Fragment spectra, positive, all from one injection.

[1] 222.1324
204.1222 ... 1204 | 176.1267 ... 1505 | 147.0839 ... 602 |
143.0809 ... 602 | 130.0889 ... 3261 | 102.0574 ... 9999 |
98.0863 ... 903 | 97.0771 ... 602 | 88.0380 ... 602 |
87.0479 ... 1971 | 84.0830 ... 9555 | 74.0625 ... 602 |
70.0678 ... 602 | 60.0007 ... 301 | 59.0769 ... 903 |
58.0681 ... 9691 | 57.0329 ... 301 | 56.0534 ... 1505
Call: Fragments with one fitting formula: 97.0771 C5H9N2+, 84.0830 C5H10N+. tR 5.2 min.

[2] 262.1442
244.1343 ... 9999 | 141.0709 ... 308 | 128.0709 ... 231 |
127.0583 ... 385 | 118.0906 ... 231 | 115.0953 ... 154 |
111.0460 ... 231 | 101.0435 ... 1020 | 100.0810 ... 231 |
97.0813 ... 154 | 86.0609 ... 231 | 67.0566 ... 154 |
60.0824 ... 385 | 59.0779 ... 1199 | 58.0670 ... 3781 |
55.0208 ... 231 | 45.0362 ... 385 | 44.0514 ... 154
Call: Peaks explained: 244.1343 C15H18NO2+, 58.0670 C3H8N+. Ion formula probably C15H20NO3+. Confidence 0.51. tR 5.2 min.

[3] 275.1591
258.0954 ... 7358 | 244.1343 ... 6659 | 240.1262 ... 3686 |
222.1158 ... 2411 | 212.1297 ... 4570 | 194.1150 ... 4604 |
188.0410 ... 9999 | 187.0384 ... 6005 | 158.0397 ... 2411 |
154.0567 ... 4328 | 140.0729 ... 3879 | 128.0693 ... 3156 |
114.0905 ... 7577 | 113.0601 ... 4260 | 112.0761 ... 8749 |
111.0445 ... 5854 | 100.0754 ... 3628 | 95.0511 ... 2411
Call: Ion formula probably C12H23N2O5+. Another ion of the same compound would help confirm this. tR 5.2 min.

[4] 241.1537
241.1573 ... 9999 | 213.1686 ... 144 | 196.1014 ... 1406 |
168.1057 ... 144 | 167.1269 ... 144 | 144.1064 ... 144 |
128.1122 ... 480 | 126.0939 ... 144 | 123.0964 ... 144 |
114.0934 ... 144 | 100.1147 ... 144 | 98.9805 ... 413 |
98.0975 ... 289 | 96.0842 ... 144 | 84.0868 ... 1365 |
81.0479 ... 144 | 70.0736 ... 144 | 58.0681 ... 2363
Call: The ion is C12H21N2O3+. Another ion of the same compound would help confirm this. tR 5.2 min.

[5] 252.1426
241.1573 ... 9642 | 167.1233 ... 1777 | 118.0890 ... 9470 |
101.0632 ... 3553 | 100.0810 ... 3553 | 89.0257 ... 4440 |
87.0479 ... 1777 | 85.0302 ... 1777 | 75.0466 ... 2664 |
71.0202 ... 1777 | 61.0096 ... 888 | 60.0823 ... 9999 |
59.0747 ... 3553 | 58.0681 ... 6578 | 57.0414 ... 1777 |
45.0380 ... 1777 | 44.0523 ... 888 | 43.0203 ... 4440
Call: Fragments with one fitting formula: 60.0823 C3H10N+. tR 5.2 min.

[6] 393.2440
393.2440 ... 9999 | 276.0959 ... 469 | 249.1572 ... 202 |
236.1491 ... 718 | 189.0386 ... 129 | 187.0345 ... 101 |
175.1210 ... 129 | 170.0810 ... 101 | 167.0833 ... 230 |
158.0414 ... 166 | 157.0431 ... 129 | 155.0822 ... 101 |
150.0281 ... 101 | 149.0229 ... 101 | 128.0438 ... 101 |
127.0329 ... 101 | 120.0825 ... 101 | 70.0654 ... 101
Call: Fragments with one fitting formula: 120.0825 C8H10N+, 70.0654 C4H8N+. tR 5.2 min.

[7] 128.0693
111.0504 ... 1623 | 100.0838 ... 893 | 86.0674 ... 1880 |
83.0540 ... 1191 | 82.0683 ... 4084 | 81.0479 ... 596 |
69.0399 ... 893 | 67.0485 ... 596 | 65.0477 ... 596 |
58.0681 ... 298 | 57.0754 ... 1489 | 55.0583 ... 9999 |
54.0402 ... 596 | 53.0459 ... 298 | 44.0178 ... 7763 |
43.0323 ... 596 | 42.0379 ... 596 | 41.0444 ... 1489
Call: Ion formula probably C6H10NO2+. Some main peaks are unassigned, so the spectrum may be mixed. tR 5.2 min.

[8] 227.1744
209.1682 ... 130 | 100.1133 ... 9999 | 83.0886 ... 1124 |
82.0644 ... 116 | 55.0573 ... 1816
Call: Likely formula C12H22N2O2 ([M+H]+, ion C12H23N2O2+). Confidence 0.81. tR 5.2 min.

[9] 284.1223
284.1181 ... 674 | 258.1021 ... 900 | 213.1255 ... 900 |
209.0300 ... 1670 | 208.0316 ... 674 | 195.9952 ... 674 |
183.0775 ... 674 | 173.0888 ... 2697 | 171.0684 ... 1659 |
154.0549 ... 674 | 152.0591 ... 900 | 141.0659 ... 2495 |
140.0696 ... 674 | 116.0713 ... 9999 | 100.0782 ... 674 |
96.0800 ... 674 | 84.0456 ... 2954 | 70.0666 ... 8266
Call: Peaks explained: 116.0713 C5H10NO2+, 84.0456 C4H6NO+, 70.0666 C4H8N+. Likely formula C12H17N3O5 ([M+H]+, ion C12H18N3O5+). Confidence 0.83. tR 5.2 min.
Possible structures (probability): O=C1CCC(C(=O)NCC(=O)N2CCCC2C(=O)O)N1 as [M+H]+: 0.52; Glu-Gly-Pro, NC(CCC(=O)O)C(=O)NCC(=O)N1CCCC1C(=O)O as [M+H-H2O]+: 0.04; other: 0.44

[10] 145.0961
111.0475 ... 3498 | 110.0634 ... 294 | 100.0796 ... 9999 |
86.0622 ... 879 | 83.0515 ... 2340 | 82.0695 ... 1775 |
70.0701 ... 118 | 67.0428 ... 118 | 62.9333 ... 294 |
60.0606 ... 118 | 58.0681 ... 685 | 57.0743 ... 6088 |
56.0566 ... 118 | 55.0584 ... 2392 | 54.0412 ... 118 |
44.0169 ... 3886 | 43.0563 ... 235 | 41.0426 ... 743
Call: The ion is C6H13N2O2+. Some main peaks are unassigned, so the spectrum may be mixed. tR 5.2 min.

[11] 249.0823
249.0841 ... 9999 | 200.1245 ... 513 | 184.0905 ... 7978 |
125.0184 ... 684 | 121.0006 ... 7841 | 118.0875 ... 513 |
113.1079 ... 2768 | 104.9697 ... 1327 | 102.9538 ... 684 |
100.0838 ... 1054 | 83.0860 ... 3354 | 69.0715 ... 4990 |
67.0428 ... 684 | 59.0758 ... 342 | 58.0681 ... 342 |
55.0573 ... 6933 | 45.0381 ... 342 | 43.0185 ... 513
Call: Fragments with one fitting formula: 69.0715 C5H9+, 43.0185 C2H3O+. tR 5.2 min.

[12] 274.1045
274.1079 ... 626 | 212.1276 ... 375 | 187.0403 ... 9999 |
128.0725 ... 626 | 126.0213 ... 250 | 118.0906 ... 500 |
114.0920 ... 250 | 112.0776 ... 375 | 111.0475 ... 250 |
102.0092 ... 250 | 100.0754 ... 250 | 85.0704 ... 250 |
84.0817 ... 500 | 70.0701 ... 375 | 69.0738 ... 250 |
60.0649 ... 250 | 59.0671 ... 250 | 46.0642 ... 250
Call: Formula candidates: C15H16NO4+ (score 0.42, explains 60%). Fragments with one fitting formula: 84.0817 C5H10N+. tR 5.2 min.

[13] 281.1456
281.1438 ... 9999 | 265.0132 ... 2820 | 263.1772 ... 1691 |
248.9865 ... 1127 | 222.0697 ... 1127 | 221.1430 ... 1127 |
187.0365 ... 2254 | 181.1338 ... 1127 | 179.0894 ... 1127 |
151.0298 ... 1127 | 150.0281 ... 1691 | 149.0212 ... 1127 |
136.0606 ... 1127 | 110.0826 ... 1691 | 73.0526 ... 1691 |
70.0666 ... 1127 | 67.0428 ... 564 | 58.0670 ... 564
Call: Fragments with one fitting formula: 70.0666 C4H8N+, 58.0670 C3H8N+. tR 5.2 min.

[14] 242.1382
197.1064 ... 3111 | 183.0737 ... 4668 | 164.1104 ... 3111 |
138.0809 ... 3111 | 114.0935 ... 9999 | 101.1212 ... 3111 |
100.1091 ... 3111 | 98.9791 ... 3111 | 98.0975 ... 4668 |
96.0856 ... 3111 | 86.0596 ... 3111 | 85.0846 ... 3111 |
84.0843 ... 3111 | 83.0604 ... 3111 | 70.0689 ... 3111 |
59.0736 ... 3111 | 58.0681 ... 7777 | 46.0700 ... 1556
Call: The ion is C12H20NO4+. Another ion of the same compound would help confirm this. tR 5.2 min.

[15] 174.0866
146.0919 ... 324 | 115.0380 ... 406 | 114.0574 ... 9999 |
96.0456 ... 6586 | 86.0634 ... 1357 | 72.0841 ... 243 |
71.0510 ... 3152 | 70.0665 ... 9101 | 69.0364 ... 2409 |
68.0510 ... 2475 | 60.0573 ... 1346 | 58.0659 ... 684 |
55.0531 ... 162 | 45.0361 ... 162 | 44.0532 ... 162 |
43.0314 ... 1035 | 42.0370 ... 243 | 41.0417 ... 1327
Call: Likely formula C6H11N3O3 ([M+H]+, ion C6H12N3O3+). Class: Carboxylic acids and derivatives. Confidence 0.85. tR 5.2 min.
Possible structures for C6H11N3O3 [M+H]+ (probability): 2-oxoarginine, N=C(N)NCCCC(=O)C(=O)O: 0.45; 5-(hydrazinylmethylideneamino)-2-oxopentanoic acid, NN=CNCCCC(=O)C(=O)O: 0.04; other: 0.51

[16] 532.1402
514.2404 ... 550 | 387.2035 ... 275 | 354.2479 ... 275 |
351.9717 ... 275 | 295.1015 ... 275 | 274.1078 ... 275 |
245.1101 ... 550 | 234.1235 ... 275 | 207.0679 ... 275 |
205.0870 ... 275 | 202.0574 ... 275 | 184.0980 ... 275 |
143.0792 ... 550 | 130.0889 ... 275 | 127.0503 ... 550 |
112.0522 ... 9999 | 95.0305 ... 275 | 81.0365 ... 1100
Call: Ion formula probably C19H27N5O11P+. Confidence 0.58. tR 5.3 min.
Possible structures for C19H26N5O11P [M+H]+ (probability): Cc1cn(C2CC(OP(=O)(O)OCC3OC(n4ccc(N)nc4=O)CC3O)C(CO)O2)c(=O)[nH]c1=O: 0.38; Cc1cn(C2CC(O)C(COP(=O)(O)OC3CC(n4ccc(N)nc4=O)OC3CO)O2)c(=O)[nH]c1=O: 0.09; Cc1cn(C2CC(OP(=O)(O)OC3CC(n4ccc(N)nc4=O)OC3CO)C(CO)O2)c(=O)[nH]c1=O: 0.04; other: 0.49

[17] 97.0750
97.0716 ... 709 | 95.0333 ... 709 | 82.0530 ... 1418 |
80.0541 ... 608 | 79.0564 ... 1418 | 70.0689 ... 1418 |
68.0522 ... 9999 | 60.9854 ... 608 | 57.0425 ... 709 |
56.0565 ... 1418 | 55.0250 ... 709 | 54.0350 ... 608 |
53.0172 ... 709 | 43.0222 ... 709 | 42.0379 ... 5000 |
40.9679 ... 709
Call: Unknown. tR 5.3 min.

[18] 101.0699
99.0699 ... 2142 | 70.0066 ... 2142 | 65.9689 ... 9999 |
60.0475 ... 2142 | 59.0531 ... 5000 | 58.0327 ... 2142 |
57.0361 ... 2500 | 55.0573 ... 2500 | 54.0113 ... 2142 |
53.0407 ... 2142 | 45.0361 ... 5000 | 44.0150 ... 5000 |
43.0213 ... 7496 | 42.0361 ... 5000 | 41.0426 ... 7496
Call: Ion formula probably C4H9N2O+. Another ion of the same compound would help confirm this. Some main peaks are unassigned, so the spectrum may be mixed. The spectrum may be mixed. tR 5.3 min.

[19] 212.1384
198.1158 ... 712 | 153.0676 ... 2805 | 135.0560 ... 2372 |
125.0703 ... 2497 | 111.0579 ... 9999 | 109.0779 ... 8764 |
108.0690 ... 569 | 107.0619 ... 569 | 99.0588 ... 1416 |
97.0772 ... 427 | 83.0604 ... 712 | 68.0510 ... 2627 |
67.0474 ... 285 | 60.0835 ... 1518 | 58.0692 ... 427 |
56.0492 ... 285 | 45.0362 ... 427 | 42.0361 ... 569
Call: Precursor loses C3H9N to 153.0676. tR 5.3 min.

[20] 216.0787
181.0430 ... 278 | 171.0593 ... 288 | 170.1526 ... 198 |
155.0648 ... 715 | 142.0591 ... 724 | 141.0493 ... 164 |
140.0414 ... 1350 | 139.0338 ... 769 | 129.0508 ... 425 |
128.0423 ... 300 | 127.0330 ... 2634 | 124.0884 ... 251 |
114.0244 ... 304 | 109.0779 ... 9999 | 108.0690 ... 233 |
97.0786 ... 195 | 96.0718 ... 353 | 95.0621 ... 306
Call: Likely formula C8H13N3O2S ([M+H]+, ion C8H14N3O2S+). Class: Carboxylic acids and derivatives. Confidence 0.82. tR 5.3 min.
Possible structures for C8H13N3O2S [M+H]+ (probability): CSc1ncn(C)c1CC(N)C(=O)O (in silico): 0.15; CSc1ncc(CC(N)C(=O)O)n1C: 0.06; CSc1c(CC(N)C(=O)O)ncn1C (in silico): 0.03; other: 0.76

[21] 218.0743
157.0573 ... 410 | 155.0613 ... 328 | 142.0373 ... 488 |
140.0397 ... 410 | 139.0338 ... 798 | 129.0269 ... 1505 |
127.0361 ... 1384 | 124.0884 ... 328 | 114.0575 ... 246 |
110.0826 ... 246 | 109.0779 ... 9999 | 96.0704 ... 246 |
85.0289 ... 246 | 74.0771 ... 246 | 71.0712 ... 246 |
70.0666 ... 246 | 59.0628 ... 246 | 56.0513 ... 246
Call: Ion formula probably C8H14N3O2S+. The selected precursor is its M+2 isotope peak. Confidence 0.51. tR 5.3 min.

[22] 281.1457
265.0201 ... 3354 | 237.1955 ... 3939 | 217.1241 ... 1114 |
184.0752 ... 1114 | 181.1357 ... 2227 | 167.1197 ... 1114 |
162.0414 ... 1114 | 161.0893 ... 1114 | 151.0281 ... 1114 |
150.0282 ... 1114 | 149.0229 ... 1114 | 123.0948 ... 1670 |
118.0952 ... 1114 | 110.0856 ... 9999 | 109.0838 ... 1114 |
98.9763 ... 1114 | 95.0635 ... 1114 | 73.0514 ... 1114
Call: The ion is C12H22N2NaO4+. Another ion of the same compound would help confirm this. tR 5.3 min.

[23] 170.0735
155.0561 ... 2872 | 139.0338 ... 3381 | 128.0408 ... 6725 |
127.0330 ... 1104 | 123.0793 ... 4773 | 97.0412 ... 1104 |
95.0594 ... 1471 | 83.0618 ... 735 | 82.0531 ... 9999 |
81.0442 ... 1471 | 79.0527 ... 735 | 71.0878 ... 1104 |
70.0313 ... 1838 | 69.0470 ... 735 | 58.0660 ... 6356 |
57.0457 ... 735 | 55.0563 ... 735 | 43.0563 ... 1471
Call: Formula candidates: C7H12N3S+ (score 0.38, explains 55%). Precursor loses CH5N to 139.0338. Fragments with one fitting formula: 58.0660 C3H8N+. tR 5.3 min.

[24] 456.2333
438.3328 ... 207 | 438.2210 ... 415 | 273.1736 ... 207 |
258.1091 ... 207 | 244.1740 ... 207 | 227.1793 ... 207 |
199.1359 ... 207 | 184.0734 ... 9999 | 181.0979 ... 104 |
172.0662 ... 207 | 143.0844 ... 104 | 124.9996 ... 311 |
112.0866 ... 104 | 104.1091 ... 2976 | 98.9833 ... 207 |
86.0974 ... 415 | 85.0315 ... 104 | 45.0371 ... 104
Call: Fragments: 184.0734 C5H15NO4P+, 104.1091 C5H14NO+, 86.0974 C5H12N+. Likely formula C19H38NO9P ([M+H]+, ion C19H39NO9P+). Class: Glycerophospholipids. Confidence 0.88. tR 5.3 min.
Possible structures for C19H38NO9P [M+H]+ (probability): CCOC(=O)CCCCCCCC(=O)OCC(O)COP(=O)([O-])OCC[N+](C)(C)C (in silico): 0.13; other: 0.87

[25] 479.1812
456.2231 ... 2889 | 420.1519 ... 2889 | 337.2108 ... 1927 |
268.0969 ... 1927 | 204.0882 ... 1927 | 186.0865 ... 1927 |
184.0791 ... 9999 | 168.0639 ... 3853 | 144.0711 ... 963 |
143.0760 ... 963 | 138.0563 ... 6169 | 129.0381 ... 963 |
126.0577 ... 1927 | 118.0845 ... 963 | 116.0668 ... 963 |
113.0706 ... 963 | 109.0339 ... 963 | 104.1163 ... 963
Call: Ion formula probably C19H31N2O12+. A better scan would help confirm this. tR 5.3 min.

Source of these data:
Organism: Haliotis discus hannai
MS platform: ABI Sciex 5600 TripleTOF
Run details: method: positive ion mode, HILIC; acclimation: 30 °C for 62 days; material: hepatopancreas; treatment: 31 °C acute heat for 3 hours; chromatography: HILIC; Acquity UPLC BEH Amide (100 x 2.1mm, 1.7µm); heat exposure: group H exposure to 31°C for 3hours
Title: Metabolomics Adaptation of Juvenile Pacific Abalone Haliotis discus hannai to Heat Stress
